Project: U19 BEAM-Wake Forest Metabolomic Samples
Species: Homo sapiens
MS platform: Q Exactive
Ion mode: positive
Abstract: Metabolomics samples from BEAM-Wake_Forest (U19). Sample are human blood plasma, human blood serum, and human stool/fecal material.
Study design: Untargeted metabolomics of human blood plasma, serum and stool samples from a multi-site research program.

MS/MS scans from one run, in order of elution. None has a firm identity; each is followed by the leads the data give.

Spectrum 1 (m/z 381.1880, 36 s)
- > 60 %: 116.0708 [C5H10NO2+]	219.1340 [C9H19N2O4+ (C6H10O5 lost)]	243.1340 [C11H19N2O4+ (C4H10O5 lost)]	261.1444 [C11H21N2O5+ (C4H8O4 lost)]
- 25–60 %: 72.0811 [C4H10N+]	74.0603 [C3H8NO+]	98.0601 [C5H8NO+]	118.0864 [C5H12NO2+]	120.0810 [C8H10N+]	197.1291 [C10H17N2O2+ (C5H12O7 lost)]	297.1445 [C14H21N2O5+ (CH8O4 lost)]
- 5–25 %: 70.0655 [C4H8N+]	84.0446 [C4H6NO+]	84.0809 [C5H10N+]	85.0285 [C4H5O2+]	86.0965 [C5H12N+]	111.0443 [C6H7O2+]	136.0761 [C8H10NO+]	173.1289 [C8H17N2O2+]	201.1236 [C9H17N2O3+ (C6H12O6 lost)]	225.1235	262.1483
Identity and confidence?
Ion C15H29N2O9+, likely [M+H]+ of C15H28N2O9; structure open.

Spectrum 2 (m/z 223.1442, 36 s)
- > 60 %: 223.1442 [C12H19N2O2+ precursor]
- 25–60 %: 101.0598 [C5H9O2+ (C7H10N2 lost)]	120.0810 [C8H10N+ (C4H9NO2 lost)]	123.0919 [C7H11N2+ (C5H8O2 lost)]	165.0548
- 5–25 %: 55.0548 [C4H7+ (C8H12N2O2 lost)]	73.0287 [C3H5O2+ (C9H14N2 lost)]	83.0493 [C5H7O+ (C7H12N2O lost)]	84.0809 [C5H10N+ (C7H9NO2 lost)]	87.0442 [C4H7O2+ (C8H12N2 lost)]	108.0445 [C6H6NO+ (C6H13NO lost)]	125.0712 [C6H9N2O+ (C6H10O lost)]	137.1077 [C8H13N2+ (C4H6O2 lost)]	153.0409	155.9749	177.9567	178.0499	178.0865 [C10H12NO2+ (C2H7N lost)]	200.9730	206.0816	206.1181 [C12H16NO2+ (NH3 lost)]	207.1134 [C11H15N2O2+ (CH4 lost)]
Identity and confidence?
Best ion formula, uncertain: C12H19N2O2+.

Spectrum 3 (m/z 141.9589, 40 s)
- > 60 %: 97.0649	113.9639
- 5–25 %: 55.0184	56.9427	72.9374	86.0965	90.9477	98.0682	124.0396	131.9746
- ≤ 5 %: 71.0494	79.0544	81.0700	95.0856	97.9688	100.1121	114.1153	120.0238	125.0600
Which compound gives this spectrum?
Probably not a sample metabolite as such: iron adduct ion, FeC3H4NO2+.

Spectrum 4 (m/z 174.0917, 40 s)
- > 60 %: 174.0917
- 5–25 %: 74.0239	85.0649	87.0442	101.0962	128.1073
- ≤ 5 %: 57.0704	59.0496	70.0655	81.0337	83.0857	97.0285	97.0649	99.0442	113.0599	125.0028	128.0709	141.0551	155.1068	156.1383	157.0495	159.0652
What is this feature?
Best ion formula, uncertain: C11H12NO+. This scan alone may not settle the call.

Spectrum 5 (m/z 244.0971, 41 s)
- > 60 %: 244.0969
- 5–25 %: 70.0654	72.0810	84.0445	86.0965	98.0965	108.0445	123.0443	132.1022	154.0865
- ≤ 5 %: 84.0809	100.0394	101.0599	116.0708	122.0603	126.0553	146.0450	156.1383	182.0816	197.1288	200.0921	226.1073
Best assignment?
Ion C14H14NO3+, likely [M+H]+ of C14H13NO3; structure open.

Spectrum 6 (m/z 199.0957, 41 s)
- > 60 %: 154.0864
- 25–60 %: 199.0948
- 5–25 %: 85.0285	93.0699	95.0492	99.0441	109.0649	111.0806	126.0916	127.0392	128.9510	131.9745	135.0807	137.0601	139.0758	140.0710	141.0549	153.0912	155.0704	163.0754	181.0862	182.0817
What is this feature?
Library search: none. Formula: undetermined. Neutral losses: H2O to 181.0862, C2H4O2 to 139.0758, CH2O2 + H2O to 135.0807. By mass alone: 155.0704 C8H11O3+, 154.0864 C8H12NO2+, 153.0912 C9H13O2+, 141.0549 C7H9O3+, 140.0710 C7H10NO2+, 139.0758 C8H11O2+, 137.0601 C8H9O2+, 135.0807 C9H11O+, 127.0392 C6H7O3+, 126.0916 C7H12NO+, 111.0806 C7H11O+, 109.0649 C7H9O+, 99.0441 C5H7O2+, 95.0492 C6H7O+, 93.0699 C7H9+, 85.0285 C4H5O2+.

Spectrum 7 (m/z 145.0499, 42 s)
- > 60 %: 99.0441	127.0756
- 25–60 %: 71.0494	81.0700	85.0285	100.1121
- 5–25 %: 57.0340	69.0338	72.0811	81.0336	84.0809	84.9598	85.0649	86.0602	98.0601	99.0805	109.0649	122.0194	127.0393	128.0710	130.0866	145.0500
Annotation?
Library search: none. Formula: undetermined. Neutral losses: H2O to 127.0393, CH2O2 to 99.0441, C2H4O2 to 85.0285, C2H2O3 to 71.0494. By mass alone: 127.0393 C6H7O3+, 99.0441 C5H7O2+, 85.0649 C5H9O+, 85.0285 C4H5O2+, 81.0336 C5H5O+, 71.0494 C4H7O+, 69.0338 C4H5O+, 57.0340 C3H5O+.

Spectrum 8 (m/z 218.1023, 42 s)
- > 60 %: 118.0500 [C4H8NO3+ (C5H8O2 lost)]	130.0502 [C5H8NO3+ (C4H8O2 lost)]	154.0864 [C8H12NO2+ (CH2O2 + H2O lost)]
- 25–60 %: 84.0445 [C4H6NO+ (C5H10O4 lost)]	86.0601 [C4H8NO+ (C5H8O4 lost)]	148.0607 [C5H10NO4+ (C4H6O lost)]	182.0816 [C9H12NO3+ (2 H2O lost)]	185.0813	200.0922 [C9H14NO4+ (H2O lost)]
- 5–25 %: 72.0447 [C3H6NO+ (C6H10O4 lost)]	72.0811 [C4H10N+ (C5H6O5 lost)]	87.0442 [C4H7O2+ (C5H9NO3 lost)]	102.0551 [C4H8NO2+ (C5H8O3 lost)]	112.0759 [C6H10NO+ (C3H6O4 lost)]	121.0650 [C8H9O+ (CH7NO4 lost)]	125.0599 [C7H9O2+ (C2H7NO3 lost)]	127.0394 [C6H7O3+ (C3H9NO2 lost)]	132.1023 [C6H14NO2+ (C3H2O3 lost)]	143.0705 [C7H11O3+ (C2H5NO2 lost)]	149.0597	167.0703	218.1023 [C9H16NO5+ precursor]
Best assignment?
Tentatively 2-(butanoylamino)pentanedioic acid, CCCC(=O)NC(CCC(=O)O)C(=O)O or a related isomer (C9H15NO5, [M+H]+). Class: Carboxylic acids and derivatives.
Possible structures for C9H15NO5 [M+H]+ (probability): 2-(butanoylamino)pentanedioic acid, CCCC(=O)NC(CCC(=O)O)C(=O)O: 0.26; something else: 0.74
